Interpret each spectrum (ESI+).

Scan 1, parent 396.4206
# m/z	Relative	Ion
396.4202	100	C26H54NO+ precursor
256.2646	2	C16H34NO+ (loss of C10H20)
228.2322	6	C14H30NO+ (loss of C12H24)
200.2003	11	C12H26NO+ (loss of C14H28)
172.1683	8
88.0756	2	C4H10NO+
Result: Ion C26H54NO+, likely [M+H]+ of C26H53NO; structure open. RT = 10.8 min.
Structure candidates for C26H53NO [M+H]+, most likely first: N-dodecyltetradecanamide, CCCCCCCCCCCCCC(=O)NCCCCCCCCCCCC 0.14 | N-tetradecyldodecanamide, CCCCCCCCCCCCCCNC(=O)CCCCCCCCCCC 0.13 | not listed 0.73

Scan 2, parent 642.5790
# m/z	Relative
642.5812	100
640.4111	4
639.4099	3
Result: The ion is C40H77NNaO3+. Another ion of the same compound would help confirm this. RT = 13.0 min

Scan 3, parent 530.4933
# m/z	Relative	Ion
530.4955	12	C35H64NO2+ precursor
293.2704	11
292.2629	35	C19H34NO+
275.2521	20
274.2519	100	C19H32N+
258.2308	16
257.2681	17
257.2268	50	C19H29+
256.2647	64	C16H34NO+
192.1737	9
179.1793	10	C13H23+
173.1309	19
159.1167	16	C12H15+
147.1147	8
145.1003	21	C11H13+
133.1015	9	C10H13+
131.0855	15	C10H11+
119.0864	16	C9H11+
109.1027	13
105.0687	11
95.0861	20	C7H11+
81.0705	11	C6H9+
Result: A weak lead: Cer 35:3;O2, C35H65NO3, [M+H-H2O]+. RT = 10.9 min

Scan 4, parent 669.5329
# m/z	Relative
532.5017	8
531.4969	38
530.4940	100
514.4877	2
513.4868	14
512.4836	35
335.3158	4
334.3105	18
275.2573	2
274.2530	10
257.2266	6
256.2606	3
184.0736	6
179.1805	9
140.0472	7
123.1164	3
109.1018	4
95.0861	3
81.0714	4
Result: Tentative formulas, best first: C38H74N2O5P+ 0.44. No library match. RT = 10.1 min

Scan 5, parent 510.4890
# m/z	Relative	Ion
492.4768	3
255.2518	3
254.2477	16	C16H32NO+
237.2402	20
236.2373	100	C16H30N+
225.2411	2
224.2374	11	C15H30N+
Result: Likely the lipid Cer 32:1;O2 (C32H63NO3, [M+H]+). RT = 10.8 min

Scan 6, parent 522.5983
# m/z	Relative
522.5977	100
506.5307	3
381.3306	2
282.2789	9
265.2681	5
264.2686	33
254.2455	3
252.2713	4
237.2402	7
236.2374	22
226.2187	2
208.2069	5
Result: Tentative composition C36H76N+. RT = 11.4 min

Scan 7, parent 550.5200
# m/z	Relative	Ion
532.5081	9	C35H66NO2+ (loss of H2O)
294.2808	14
277.2695	21
276.2686	100	C19H34N+
256.2628	19	C16H34NO+
149.1227	8
Result: A weak lead: Cer 35:2;O2, C35H67NO3, [M+H]+. RT = 11.3 min

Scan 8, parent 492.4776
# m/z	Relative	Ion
255.2528	3
254.2471	16	C16H32NO+
237.2402	20
236.2369	100	C16H30N+
225.2401	2
224.2370	11	C15H30N+
Result: A weak lead: Cer 32:1;O2, C32H63NO3, [M+H-H2O]+. RT = 10.8 min

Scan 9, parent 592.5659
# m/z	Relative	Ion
590.5387	2
589.5361	9
575.5582	5
574.5557	9	C38H72NO2+ (loss of H2O)
557.5447	2
556.5459	6	C38H70NO+ (loss of 2 H2O)
255.2495	2
254.2484	15	C16H32NO+
237.2414	14
236.2369	78	C16H30N+
227.2199	3
226.2159	22	C14H28NO+
224.2377	9	C15H30N+
209.2088	15
208.2053	100	C14H26N+
197.2096	2
196.2057	10	C13H26N+
Result: A weak lead: Cer 38:2;O2, C38H73NO3, [M+H]+. RT = 12.1 min

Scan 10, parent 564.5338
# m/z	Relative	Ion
562.4059	5
561.3251	5
548.5366	6
547.5279	52
546.5262	100	C36H68NO2+ (loss of H2O)
528.5150	6	C36H66NO+ (loss of 2 H2O)
327.3101	8
326.3042	20	C20H40NO2+
310.3133	8
309.2962	13
308.2964	47
290.2825	14
282.2773	5
273.2570	7	C20H33+
257.2622	9
256.2628	38	C16H34NO+
203.1825	5
150.1255	9
133.1012	9	C10H13+
121.1016	5	C9H13+
109.1023	6
107.0850	8	C8H11+
Result: Likely the lipid Cer 36:2;O2 (C36H69NO3, [M+H]+). RT = 11.3 min

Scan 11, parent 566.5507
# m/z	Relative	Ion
548.5424	8	C36H70NO2+ (loss of H2O)
236.2398	11
226.2160	17	C14H28NO+
209.2119	17
208.2065	100	C14H26N+
196.2085	11
Result: A weak lead: Cer 36:1;O2, C36H71NO3, [M+H]+. RT = 12.2 min

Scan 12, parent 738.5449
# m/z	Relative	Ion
736.5450	15
735.5406	16
677.4736	10
676.4683	22	C39H67NO6P+ (loss of C3H10O)
599.4999	6
598.4971	19	C35H69NO4P+ (loss of C7H8O3)
597.4924	32
596.4710	7
595.4753	23
594.4927	5
553.4801	11
552.4774	31
379.2787	6
378.2733	17
375.2910	10	C24H39O3+
362.2758	16
361.2747	67	C23H37O3+
293.2870	10
211.2070	6
203.1799	12	C15H23+
184.0737	100	C5H15NO4P+
146.9813	6
Result: Likely the lipid PC O-34:5 (C42H76NO7P, [M+H]+). RT = 10.3 min

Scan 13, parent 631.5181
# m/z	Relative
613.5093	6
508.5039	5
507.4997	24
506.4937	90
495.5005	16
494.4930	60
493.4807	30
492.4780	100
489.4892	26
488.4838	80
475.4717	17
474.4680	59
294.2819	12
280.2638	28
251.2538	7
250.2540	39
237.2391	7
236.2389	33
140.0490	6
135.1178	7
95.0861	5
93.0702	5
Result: Tentative formulas, best first: C42H67N2O2+ 0.44. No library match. RT = 10.2 min

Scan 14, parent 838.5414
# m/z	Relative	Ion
699.5264	12
698.5202	66
697.5194	100	C47H69O4+ (loss of C2H8NO4P)
696.5110	8
695.5082	18
651.5360	4	C43H71O4+ (loss of C6H6NO4P)
385.2687	8
354.2855	6
305.9774	5
201.1634	4	C15H21+
186.0816	4
185.0750	8
184.0732	88	C5H15NO4P+
168.0799	11	C12H10N+
159.1164	7	C12H15+
146.9838	5	C4H4O4P+
119.0874	5
Result: Tentative composition C49H77NO8P+. Likely class: Glycerophospholipids. RT = 10.2 min

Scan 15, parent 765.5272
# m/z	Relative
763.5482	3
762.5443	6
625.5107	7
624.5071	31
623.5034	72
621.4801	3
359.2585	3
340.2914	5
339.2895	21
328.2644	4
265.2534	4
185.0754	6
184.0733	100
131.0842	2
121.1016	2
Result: Tentative composition C43H75NO8P+. The selected precursor is its M+1 isotope peak. RT = 10.6 min

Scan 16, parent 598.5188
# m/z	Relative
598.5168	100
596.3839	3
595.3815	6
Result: Tentative composition C37H69NNaO3+. Another ion of the same compound would help confirm this. RT = 11.5 min

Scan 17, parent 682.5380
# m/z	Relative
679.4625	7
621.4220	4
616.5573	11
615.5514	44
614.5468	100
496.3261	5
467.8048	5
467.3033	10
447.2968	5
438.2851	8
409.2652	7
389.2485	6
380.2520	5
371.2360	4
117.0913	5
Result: Likely inorganic or metal-containing ion. RT = 12.1 min

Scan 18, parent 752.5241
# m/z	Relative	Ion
712.3808	9
711.3798	26
710.3825	25
709.3802	58
613.5121	8
612.5052	51
611.5034	100	C40H67O4+ (loss of C2H8NO4P)
608.5153	6	C37H71NO3P+ (loss of C5H4O5)
391.2807	5
390.3072	9
389.3044	34	C25H41O3+
364.2606	5	C18H39NO4P+
361.2682	5
360.2613	16
359.2576	23	C23H35O3+
328.2929	7
328.2643	8	C22H34NO+
327.2879	27	C20H39O3+
201.1629	5	C15H21+
184.0722	25	C9H12O4+•
159.1155	5
95.0850	5	C7H11+
Result: Tentative composition C42H75NO8P+. Likely class: Glycerophospholipids. RT = 13.1 min

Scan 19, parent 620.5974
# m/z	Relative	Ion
617.5689	2
603.5925	4
602.5897	10	C40H76NO2+ (loss of H2O)
584.5777	4
540.0049	7
477.9859	2
393.9677	2
264.2674	4
255.2514	4
254.2473	21	C16H32NO+
237.2407	18
236.2368	100	C16H30N+
224.2369	9	C15H30N+
208.2051	7	C14H26N+
Result: A weak lead: Cer 40:2;O2, C40H77NO3, [M+H]+. RT = 13.1 min

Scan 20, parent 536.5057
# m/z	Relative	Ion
518.4893	6
282.2812	4
281.2660	4
280.2636	26	C18H34NO+
280.2283	3
264.2594	2
263.2561	25
262.2528	100	C18H32N+
256.2617	4
250.2508	9
Result: A weak lead: Cer 34:2;O2, C34H65NO3, [M+H]+. RT = 11.1 min

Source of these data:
Source given for the study: food metagenome
Acquired on: maXis
This injection: treatment: raw; method: C18 RP-UHPLC, positive polarity, Bruker maXis Impact; extract: ethanol; material: squid (tentacle 17)
Data set: GFOP - Food - Plate5 meat
